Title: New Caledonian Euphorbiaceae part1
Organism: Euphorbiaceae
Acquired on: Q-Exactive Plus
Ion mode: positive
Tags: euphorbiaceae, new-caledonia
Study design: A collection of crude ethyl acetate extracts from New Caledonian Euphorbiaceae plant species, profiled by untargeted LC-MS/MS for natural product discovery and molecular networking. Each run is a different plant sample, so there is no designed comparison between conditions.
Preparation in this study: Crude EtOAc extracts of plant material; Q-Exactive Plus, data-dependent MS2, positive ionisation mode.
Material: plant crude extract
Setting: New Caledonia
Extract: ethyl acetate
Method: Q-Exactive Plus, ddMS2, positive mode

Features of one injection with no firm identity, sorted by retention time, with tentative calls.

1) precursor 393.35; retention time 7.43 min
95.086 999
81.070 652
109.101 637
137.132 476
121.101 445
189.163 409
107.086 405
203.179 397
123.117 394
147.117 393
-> Small ions: 137.132 C10H17+, 109.101 C8H13+, 107.086 C8H11+, 95.086 C7H11+, 81.070 C6H9+.

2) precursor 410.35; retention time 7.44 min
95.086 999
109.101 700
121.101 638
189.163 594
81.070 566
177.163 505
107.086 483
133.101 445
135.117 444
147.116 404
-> Best ion formula, uncertain: C29H45O+. The selected precursor is its M+1 isotope peak. Estimated probability 0.80.

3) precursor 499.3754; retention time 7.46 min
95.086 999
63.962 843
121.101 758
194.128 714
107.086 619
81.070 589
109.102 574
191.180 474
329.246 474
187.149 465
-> Small ions: 109.102 C8H13+, 107.086 C8H11+, 95.086 C7H11+, 81.070 C6H9+.

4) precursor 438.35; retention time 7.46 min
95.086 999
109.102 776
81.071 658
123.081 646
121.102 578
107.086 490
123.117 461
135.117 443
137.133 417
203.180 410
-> Small ions: 137.133 C10H17+, 123.081 C8H11O+, 109.102 C8H13+, 107.086 C8H11+, 95.086 C7H11+, 81.071 C6H9+.

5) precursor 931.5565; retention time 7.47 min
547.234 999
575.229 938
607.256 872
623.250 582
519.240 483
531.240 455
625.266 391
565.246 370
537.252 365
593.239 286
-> Not annotated.

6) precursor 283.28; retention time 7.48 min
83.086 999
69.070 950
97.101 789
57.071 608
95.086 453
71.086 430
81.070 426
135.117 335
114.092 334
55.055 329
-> Small ions: 83.086 C6H11+, 81.070 C6H9+, 71.086 C5H11+, 69.070 C5H9+, 57.071 C4H9+, 55.055 C4H7+.

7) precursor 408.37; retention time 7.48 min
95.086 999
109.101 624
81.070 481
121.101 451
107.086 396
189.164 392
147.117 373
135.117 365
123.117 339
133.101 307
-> Best ion formula, uncertain: C30H47+. The selected precursor is its M+1 isotope peak. Estimated probability 0.67.

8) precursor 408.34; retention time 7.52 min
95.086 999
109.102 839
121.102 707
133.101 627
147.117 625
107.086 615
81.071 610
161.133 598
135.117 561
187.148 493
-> Small ions: 109.102 C8H13+, 107.086 C8H11+, 95.086 C7H11+, 81.071 C6H9+.
